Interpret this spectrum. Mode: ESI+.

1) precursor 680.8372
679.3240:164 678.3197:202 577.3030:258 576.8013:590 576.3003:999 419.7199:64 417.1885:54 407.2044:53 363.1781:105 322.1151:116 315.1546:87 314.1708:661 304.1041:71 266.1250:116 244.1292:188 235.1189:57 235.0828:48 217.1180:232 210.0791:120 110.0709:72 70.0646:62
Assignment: Fragments with one fitting formula: 110.0709 C5H8N3+, 70.0646 C4H8N+. Formula: undetermined. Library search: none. RT = 1.1 min

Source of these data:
Source: Burkholderia
MS platform: impact
Preparation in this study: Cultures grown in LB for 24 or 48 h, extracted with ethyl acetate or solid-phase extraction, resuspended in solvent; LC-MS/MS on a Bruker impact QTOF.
Medium: LB
Strain: Burkholderia cenocepacia J2315
Extract: solid-phase extraction
Time: 24 h
Study: Burkholderia trimethoprim LB
Accession: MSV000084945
